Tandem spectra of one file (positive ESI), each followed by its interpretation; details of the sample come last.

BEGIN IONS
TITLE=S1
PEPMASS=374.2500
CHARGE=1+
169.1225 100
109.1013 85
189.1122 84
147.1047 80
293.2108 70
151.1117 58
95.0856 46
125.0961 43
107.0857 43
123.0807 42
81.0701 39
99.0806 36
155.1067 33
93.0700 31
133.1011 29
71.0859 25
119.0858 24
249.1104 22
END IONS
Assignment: Small ions: 119.0858 C9H11+, 109.1013 C8H13+, 107.0857 C8H11+, 99.0806 C6H11O+, 95.0856 C7H11+, 93.0700 C7H9+, 81.0701 C6H9+, 71.0859 C5H11+. tR 4.6 min.

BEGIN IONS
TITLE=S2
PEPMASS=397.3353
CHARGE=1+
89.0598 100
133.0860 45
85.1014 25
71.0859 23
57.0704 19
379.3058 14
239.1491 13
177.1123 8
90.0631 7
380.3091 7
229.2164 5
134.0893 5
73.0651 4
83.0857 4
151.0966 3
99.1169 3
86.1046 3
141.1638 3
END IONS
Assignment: Ion C20H46NO6+, likely [M+NH4]+ of C20H42O6; structure open. Class: Organooxygen compounds. What was isolated is the M+1 isotope of that ion. tR 5.2 min.

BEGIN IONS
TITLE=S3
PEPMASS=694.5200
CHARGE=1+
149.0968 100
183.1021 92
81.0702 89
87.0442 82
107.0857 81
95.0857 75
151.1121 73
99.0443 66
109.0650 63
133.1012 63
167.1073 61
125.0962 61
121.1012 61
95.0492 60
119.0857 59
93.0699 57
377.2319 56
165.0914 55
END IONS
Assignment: Best ion formula, uncertain: C38H73NNaO8+. This ion alone may not settle the call. tR 6.3 min.
Fragment ions: 81.0702 C6H9+ | 87.0442 C4H7O2+ | 93.0699 C7H9+ | 95.0492 C6H7O+ | 95.0857 C7H11+ | 99.0443 C5H7O2+ | 107.0857 C8H11+ | 109.0650 C7H9O+ | 119.0857 C9H11+ | 151.1121 C10H15O+ | 165.0914 C10H13O2+ | 167.1073 C10H15O2+ | 183.1021 C10H15O3+

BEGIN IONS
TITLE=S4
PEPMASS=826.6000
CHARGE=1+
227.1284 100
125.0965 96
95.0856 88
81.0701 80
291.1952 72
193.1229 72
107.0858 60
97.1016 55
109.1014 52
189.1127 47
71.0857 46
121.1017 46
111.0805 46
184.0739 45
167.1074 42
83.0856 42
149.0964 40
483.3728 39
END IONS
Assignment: Small ions: 167.1074 C10H15O2+, 109.1014 C8H13+, 107.0858 C8H11+, 97.1016 C7H13+, 95.0856 C7H11+, 83.0856 C6H11+, 81.0701 C6H9+, 71.0857 C5H11+. tR 6.4 min.

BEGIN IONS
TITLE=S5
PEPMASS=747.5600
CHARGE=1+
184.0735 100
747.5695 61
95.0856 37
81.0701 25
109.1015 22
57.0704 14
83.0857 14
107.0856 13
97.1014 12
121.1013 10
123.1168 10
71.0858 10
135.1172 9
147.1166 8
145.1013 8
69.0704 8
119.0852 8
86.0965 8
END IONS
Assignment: Small ions: 147.1166 C11H15+, 145.1013 C11H13+, 135.1172 C10H15+, 123.1168 C9H15+, 119.0852 C9H11+, 109.1015 C8H13+, 107.0856 C8H11+, 97.1014 C7H13+, 95.0856 C7H11+, 86.0965 C5H12N+, 83.0857 C6H11+, 81.0701 C6H9+, 71.0858 C5H11+, 69.0704 C5H9+, 57.0704 C4H9+. tR 7.5 min.

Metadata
Species: Homo sapiens
Acquired on: Q Exactive
Run details: extract: ethanol-water (9:1); method: C18 positive ESI, Q Exactive; material: oral cavity; clinical group: healthy
Project: Amerindians UrbanizationGradient
Keywords: feces, urine, skin, urban
